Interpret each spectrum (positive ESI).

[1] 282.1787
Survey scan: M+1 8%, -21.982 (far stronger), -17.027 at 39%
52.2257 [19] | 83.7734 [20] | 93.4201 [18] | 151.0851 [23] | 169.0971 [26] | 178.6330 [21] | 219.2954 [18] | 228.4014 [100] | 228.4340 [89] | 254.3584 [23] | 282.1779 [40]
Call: Likely formula C12H25N3O3 ([M+Na]+, ion C12H25N3NaO3+). Some main peaks are unassigned, so the spectrum may be mixed. It comes off at 674 s. Collision energy 50.

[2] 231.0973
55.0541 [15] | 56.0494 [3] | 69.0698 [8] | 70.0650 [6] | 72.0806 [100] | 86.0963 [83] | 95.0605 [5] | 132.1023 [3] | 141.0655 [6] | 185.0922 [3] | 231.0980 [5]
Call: Ion formula probably C9H15N2O5+. (p = 0.85) The spectrum may be mixed. It comes off at 671 s. Collision energy 50.
Assigned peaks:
m/z 231.0980 C9H15N2O5+ (precursor)
m/z 141.0655 C6H9N2O2+ (C3H6O3 lost)
m/z 95.0605 C5H7N2+
m/z 86.0963 C5H12N+
m/z 72.0806 C4H10N+
m/z 70.0650 C4H8N+
m/z 69.0698 C5H9+
m/z 55.0541 C4H7+

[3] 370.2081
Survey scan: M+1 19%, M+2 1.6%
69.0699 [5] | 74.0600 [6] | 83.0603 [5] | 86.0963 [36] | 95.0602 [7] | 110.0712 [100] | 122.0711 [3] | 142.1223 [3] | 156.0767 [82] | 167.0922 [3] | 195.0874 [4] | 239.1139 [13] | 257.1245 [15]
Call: [M+H]+ of C16H27N5O5; a weak lead is CCC(C)C(N)C(=O)NC(C(=O)NC(Cc1cnc[nH]1)C(=O)O)C(C)O or something close to it. Likely class: Polypeptides. (p = 0.52). It comes off at 671 s. Collision energy 50.
Assigned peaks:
m/z 257.1245 C10H17N4O4+
m/z 239.1139 C10H15N4O3+
m/z 156.0767 C6H10N3O2+
m/z 110.0712 C5H8N3+
m/z 95.0602 C5H7N2+
m/z 86.0963 C5H12N+
m/z 83.0603 C4H7N2+
m/z 74.0600 C3H8NO+
m/z 69.0699 C5H9+
Chance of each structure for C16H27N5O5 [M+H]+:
CCC(C)C(N)C(=O)NC(C(=O)NC(Cc1cnc[nH]1)C(=O)O)C(C)O 39%
CC(C)CC(N)C(=O)NC(C(=O)NC(Cc1cnc[nH]1)C(=O)O)C(C)O 3%
other 58%

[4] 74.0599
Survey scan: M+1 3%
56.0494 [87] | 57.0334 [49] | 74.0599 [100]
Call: The ion is C3H8NO+. Possibly formed in the source. (p = 0.99). It comes off at 673 s. Collision energy 50.
Assigned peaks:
m/z 74.0599 C3H8NO+ (precursor)
m/z 57.0334 C3H5O+ (NH3 lost)
m/z 56.0494 C3H6N+ (H2O lost)

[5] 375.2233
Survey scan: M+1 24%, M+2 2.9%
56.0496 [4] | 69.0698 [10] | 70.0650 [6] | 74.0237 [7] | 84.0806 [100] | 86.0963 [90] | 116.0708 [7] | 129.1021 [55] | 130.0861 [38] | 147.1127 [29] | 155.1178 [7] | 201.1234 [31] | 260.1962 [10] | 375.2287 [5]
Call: [M+H]+ of C16H30N4O6; a weak lead is aspartylisoleucyllysine, CCC(C)C(NC(=O)C(N)CC(=O)O)C(=O)NC(CCCCN)C(=O)O or something close to it. (p = 0.52). It comes off at 674 s. Collision energy 50.
Assigned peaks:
m/z 260.1962 C12H26N3O3+
m/z 201.1234 C9H17N2O3+
m/z 155.1178 C8H15N2O+
m/z 147.1127 C6H15N2O2+
m/z 130.0861 C6H12NO2+
m/z 129.1021 C6H13N2O+
m/z 116.0708 C5H10NO2+
m/z 86.0963 C5H12N+
m/z 84.0806 C5H10N+
m/z 74.0237 C2H4NO2+
m/z 70.0650 C4H8N+
m/z 69.0698 C5H9+
Chance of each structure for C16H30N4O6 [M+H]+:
aspartylleucyllysine, CC(C)CC(NC(=O)C(N)CC(=O)O)C(=O)NC(CCCCN)C(=O)O 10%
aspartylisoleucyllysine, CCC(C)C(NC(=O)C(N)CC(=O)O)C(=O)NC(CCCCN)C(=O)O 9%
other 81%

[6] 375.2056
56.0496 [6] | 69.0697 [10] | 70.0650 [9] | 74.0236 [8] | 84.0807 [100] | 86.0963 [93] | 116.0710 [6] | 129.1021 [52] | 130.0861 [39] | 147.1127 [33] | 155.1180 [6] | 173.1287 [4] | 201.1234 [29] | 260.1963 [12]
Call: Likely formula C16H30N4O4S ([M+H]+, ion C16H31N4O4S+). Likely class: Carboxylic acids and derivatives. This scan alone may not settle the call. (p = 0.92) The spectrum may be mixed. It comes off at 674 s. Collision energy 50.
Assigned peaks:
m/z 260.1963 C12H26N3O3+
m/z 201.1234 C9H17N2O3+
m/z 155.1180 C8H15N2O+
m/z 147.1127 C6H15N2O2+
m/z 130.0861 C6H12NO2+
m/z 129.1021 C6H13N2O+
m/z 116.0710 C5H10NO2+
m/z 86.0963 C5H12N+
m/z 84.0807 C5H10N+
m/z 74.0236 C2H4NO2+
m/z 70.0650 C4H8N+
m/z 69.0697 C5H9+
m/z 56.0496 C3H6N+
Chance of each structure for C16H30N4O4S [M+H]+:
Met-Lys-Pro, CSCCC(N)C(=O)NC(CCCCN)C(=O)N1CCCC1C(=O)O 39%
other 61%

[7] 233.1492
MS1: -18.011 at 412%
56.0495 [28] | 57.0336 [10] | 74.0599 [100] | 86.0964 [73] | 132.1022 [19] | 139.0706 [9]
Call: Likely formula C10H20N2O4 ([M+H]+, ion C10H21N2O4+). Likely class: Carboxylic acids and derivatives. (p = 0.97). It comes off at 674 s. Collision energy 50.
Assigned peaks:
m/z 139.0706 C3H11N2O4+ (C7H10 lost)
m/z 132.1022 C6H14NO2+
m/z 86.0964 C5H12N+
m/z 74.0599 C3H8NO+
m/z 57.0336 C3H5O+
m/z 56.0495 C3H6N+
Chance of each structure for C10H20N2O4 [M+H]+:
Threonylleucine, CC(C)CC(NC(=O)C(N)C(C)O)C(=O)O 30%
Thr-Ile, CCC(C)C(NC(=O)C(N)C(C)O)C(=O)O 10%
other 60%

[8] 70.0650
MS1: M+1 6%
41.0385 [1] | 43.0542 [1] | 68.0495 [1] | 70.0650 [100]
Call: The ion is C4H8N+. Possibly formed in the source. (p = 0.99). It comes off at 674 s. Collision energy 50.
Assigned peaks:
m/z 70.0650 C4H8N+ (precursor)
m/z 43.0542 C3H7+ (HCN lost)
m/z 41.0385 C3H5+ (CH3N lost)

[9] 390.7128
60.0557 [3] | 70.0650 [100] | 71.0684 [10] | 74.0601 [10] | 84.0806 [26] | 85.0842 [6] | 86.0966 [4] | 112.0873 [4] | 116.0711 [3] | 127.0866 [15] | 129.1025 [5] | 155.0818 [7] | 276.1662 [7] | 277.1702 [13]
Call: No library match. Formula: undetermined. Small ions: 155.0818 C7H11N2O2+, 129.1025 C6H13N2O+, 127.0866 C6H11N2O+, 84.0806 C5H10N+, 74.0601 C3H8NO+, 70.0650 C4H8N+. Commonly read as 84.0806 (lysine or pipecolate immonium), 70.0650 (proline immonium), though other structures fit. The spectrum may be mixed. It comes off at 672 s. Collision energy 50.

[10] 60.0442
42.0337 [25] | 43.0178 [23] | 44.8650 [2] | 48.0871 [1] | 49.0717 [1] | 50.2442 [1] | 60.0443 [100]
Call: Ion formula probably C2H6NO+. Possibly formed in the source. (p = 0.80). It comes off at 674 s. Collision energy 50.
Assigned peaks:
m/z 60.0443 C2H6NO+ (precursor)
m/z 43.0178 C2H3O+ (NH3 lost)
m/z 42.0337 C2H4N+ (H2O lost)

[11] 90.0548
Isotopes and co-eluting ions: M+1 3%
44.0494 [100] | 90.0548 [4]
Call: Likely formula C3H7NO2 ([M+H]+, ion C3H8NO2+). Likely class: Carboxylic acids and derivatives. (p = 0.99). It comes off at 673 s. Collision energy 50.
Assigned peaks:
m/z 90.0548 C3H8NO2+ (precursor)
m/z 44.0494 C2H6N+ (CH2O2 lost)
Chance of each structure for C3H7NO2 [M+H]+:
Alanine, CC(N)C(=O)O 26%
Sarcosine, CNCC(=O)O 13%
other 61%

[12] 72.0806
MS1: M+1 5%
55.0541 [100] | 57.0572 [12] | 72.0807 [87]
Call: The ion is C4H10N+. Possibly formed in the source. (p = 1.00). It comes off at 674 s. Collision energy 50.
Assigned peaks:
m/z 72.0807 C4H10N+ (precursor)
m/z 55.0541 C4H7+ (NH3 lost)

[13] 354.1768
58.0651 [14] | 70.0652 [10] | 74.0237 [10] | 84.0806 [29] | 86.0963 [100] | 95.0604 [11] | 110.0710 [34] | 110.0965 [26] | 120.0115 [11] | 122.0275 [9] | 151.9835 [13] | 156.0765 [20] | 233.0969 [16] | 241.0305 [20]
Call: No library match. Formula candidates: C15H24N5O5+ (65% of fragment height). The first would be C15H23N5O5 as [M+H]+. Assuming C15H24N5O5+: fragment formulas: 156.0765 C6H10N3O2+, 110.0965 C7H12N+, 110.0710 C5H8N3+, 95.0604 C5H7N2+, 86.0963 C5H12N+, 84.0806 C5H10N+, 74.0237 C2H4NO2+, 70.0652 C4H8N+, 58.0651 C3H8N+. The spectrum may be mixed. It comes off at 671 s. Collision energy 50.

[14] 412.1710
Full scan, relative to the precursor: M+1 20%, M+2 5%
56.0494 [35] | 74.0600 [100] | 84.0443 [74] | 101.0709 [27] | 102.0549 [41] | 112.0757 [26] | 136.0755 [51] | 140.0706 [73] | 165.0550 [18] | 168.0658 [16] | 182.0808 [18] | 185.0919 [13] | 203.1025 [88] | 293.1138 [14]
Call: [M+H]+ of C18H25N3O8; a weak lead is Thr-Glu-Tyr, CC(O)C(N)C(=O)NC(CCC(=O)O)C(=O)NC(Cc1ccc(O)cc1)C(=O)O or something close to it. (p = 0.52). It comes off at 671 s. Collision energy 50.
Assigned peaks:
m/z 293.1138 C14H17N2O5+
m/z 203.1025 C8H15N2O4+
m/z 185.0919 C8H13N2O3+
m/z 182.0808 C9H12NO3+
m/z 168.0658 C8H10NO3+
m/z 165.0550 C9H9O3+
m/z 140.0706 C7H10NO2+
m/z 136.0755 C8H10NO+
m/z 112.0757 C6H10NO+
m/z 102.0549 C4H8NO2+
m/z 101.0709 C4H9N2O+
m/z 84.0443 C4H6NO+
m/z 74.0600 C3H8NO+
m/z 56.0494 C3H6N+
Chance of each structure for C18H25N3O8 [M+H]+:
Thr-Glu-Tyr, CC(O)C(N)C(=O)NC(CCC(=O)O)C(=O)NC(Cc1ccc(O)cc1)C(=O)O 40%
Glu-Thr-Tyr, CC(O)C(NC(=O)C(N)CCC(=O)O)C(=O)NC(Cc1ccc(O)cc1)C(=O)O 4%
other 56%

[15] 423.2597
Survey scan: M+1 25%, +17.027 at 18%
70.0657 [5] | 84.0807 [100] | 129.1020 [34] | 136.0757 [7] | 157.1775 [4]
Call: Likely formula C21H34N4O5 ([M+H]+, ion C21H35N4O5+). (p = 0.98). It comes off at 672 s. Collision energy 50.
Assigned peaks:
m/z 136.0757 C8H10NO+
m/z 129.1020 C6H13N2O+
m/z 84.0807 C5H10N+
m/z 70.0657 C4H8N+
Chance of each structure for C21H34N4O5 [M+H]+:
Lys-Tyr-Leu, CC(C)CC(NC(=O)C(Cc1ccc(O)cc1)NC(=O)C(N)CCCCN)C(=O)O 30%
Lys-Tyr-Ile, CCC(C)C(NC(=O)C(Cc1ccc(O)cc1)NC(=O)C(N)CCCCN)C(=O)O 14%
other 56%

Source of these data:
Species: Escherichia coli
Acquired on: Thermo Orbitrap Exploris 240
Strain: clinical isolate
Dose: 4x MIC
Time: 0 h
Material: culture supernatant
Data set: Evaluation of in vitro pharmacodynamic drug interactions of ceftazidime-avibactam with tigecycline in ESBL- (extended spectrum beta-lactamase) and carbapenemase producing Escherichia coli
